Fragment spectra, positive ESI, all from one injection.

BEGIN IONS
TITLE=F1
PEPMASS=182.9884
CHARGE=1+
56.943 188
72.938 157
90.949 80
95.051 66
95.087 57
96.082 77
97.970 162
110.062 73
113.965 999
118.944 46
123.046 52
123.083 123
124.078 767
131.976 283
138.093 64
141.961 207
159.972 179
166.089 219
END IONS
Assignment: Likely inorganic or metal-containing ion. A better scan would help confirm this. (p = 0.78). Elutes at 3.6 min.

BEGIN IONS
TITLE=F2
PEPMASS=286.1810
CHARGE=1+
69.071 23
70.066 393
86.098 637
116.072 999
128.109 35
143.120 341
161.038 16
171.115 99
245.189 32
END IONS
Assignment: Ion formula probably C18H24NO2+. This spectrum alone may not be enough to confirm it. Some main peaks are unassigned, so the spectrum may be mixed. Elutes at 3.6 min.

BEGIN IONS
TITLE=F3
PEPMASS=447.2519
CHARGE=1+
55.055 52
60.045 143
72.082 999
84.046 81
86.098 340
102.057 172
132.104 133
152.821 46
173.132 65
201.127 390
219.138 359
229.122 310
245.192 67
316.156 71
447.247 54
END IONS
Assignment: Low-mass fragments fit 173.132 C13H17+, 72.082 C4H10N+, 60.045 C2H6NO+, 55.055 C4H7+. No formula scored well. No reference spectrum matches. Elutes at 3.6 min.

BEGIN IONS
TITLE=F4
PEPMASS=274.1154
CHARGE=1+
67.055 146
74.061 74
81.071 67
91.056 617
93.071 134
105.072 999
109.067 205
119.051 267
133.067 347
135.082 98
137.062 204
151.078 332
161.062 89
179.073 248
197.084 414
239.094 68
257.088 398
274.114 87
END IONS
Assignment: Losses from the precursor: NH3 to 257.088. No formula scored well. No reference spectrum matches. Elutes at 3.7 min.

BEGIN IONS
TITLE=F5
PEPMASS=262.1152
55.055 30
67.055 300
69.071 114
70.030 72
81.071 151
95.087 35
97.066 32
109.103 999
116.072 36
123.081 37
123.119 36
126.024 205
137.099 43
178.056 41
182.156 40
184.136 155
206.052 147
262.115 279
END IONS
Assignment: Losses from the precursor: C4H8 to 206.052. Low-mass fragments fit 81.071 C6H9+. No formula scored well. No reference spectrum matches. Elutes at 3.7 min.

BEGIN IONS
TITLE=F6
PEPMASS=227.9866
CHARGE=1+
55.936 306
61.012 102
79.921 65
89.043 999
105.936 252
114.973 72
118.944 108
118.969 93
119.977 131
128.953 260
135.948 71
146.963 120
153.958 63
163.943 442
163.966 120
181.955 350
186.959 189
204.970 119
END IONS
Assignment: Likely inorganic or metal-containing ion. (p = 0.80). Elutes at 3.8 min.

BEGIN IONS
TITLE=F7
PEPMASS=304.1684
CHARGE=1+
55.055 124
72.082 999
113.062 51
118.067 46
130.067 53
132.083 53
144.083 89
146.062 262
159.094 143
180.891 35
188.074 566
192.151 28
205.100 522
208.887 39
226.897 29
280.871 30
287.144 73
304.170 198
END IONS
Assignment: Ion formula probably C16H22N3O3+. A better scan would help confirm this. Some main peaks are unassigned, so the spectrum may be mixed. Elutes at 3.8 min.

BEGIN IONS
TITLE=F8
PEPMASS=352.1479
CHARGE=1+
73.029 35
74.007 282
88.041 71
91.056 40 C4H8FO+
93.071 46 C4H10FO+
107.087 57 C5H12FO+
119.087 50 C6H12FO+
120.013 999
121.103 58 C6H14FO+
131.087 47 C7H12FO+
132.013 34
140.019 34
149.099 68
195.104 34
252.109 109
298.115 102 C17H14F2N3+
334.138 163 C17H18F2N3O2+
352.148 156 C17H20F2N3O3+ precursor
END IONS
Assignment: Ion formula probably C17H20F2N3O3+. A better scan would help confirm this. (p = 0.73). Elutes at 3.8 min.

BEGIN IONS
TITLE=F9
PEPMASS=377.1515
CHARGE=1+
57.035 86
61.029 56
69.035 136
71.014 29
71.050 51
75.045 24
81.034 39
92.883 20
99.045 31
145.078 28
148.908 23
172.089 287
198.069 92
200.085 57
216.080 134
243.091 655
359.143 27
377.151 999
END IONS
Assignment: Tentative formulas, best first: C19H22FN2O5+ 0.61. The first would be C19H21FN2O5 as [M+H]+. Assuming C19H22FN2O5+: assigned ions: 243.091 C17H11N2+, 145.078 C6H10FN2O+, 71.014 C3H3O2+, 69.035 C4H5O+, 61.029 C2H5O2+, 57.035 C3H5O+. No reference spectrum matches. Elutes at 3.8 min.

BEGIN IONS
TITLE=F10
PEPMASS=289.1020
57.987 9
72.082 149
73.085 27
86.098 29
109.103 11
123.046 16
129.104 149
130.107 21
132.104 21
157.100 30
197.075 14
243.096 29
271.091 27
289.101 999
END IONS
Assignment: Losses from the precursor: H2O to 271.091, CH2O2 to 243.096. Low-mass fragments fit 72.082 C4H10N+. No formula scored well. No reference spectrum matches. Elutes at 3.8 min.

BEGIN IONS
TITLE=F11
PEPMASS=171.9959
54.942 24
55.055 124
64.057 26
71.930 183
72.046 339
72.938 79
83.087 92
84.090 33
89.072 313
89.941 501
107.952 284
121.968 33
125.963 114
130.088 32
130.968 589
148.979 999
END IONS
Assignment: Likely inorganic or metal-containing ion. (p = 0.80). Elutes at 3.8 min.

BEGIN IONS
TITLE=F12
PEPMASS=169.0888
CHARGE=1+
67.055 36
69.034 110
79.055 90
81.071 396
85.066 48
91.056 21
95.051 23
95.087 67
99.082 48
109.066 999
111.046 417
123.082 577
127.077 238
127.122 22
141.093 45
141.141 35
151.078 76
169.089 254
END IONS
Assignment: Losses from the precursor: C2H2O to 127.077, CH2O2 to 123.082, C2H4O2 to 109.066. Low-mass fragments fit 69.034 C4H5O+. No formula scored well. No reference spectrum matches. Elutes at 3.9 min.

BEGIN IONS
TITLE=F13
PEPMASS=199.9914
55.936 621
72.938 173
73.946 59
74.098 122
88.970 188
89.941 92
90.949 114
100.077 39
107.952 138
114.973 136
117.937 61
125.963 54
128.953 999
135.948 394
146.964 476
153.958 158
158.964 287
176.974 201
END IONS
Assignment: Likely inorganic or metal-containing ion. (p = 0.80). Elutes at 3.9 min.

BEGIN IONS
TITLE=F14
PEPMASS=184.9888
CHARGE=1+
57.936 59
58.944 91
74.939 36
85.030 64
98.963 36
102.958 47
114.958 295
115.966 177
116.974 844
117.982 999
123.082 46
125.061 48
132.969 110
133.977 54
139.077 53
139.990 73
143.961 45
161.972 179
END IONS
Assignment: Likely inorganic or metal-containing ion. (p = 0.80). Elutes at 3.9 min.

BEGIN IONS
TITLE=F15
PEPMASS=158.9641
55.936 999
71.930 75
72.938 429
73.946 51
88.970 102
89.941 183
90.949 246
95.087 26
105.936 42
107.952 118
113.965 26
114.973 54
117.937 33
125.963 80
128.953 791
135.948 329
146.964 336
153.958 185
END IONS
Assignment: Likely inorganic or metal-containing ion. (p = 0.80). Elutes at 3.9 min.

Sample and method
Source: Mus musculus
Acquired on: Q Exactive
Project: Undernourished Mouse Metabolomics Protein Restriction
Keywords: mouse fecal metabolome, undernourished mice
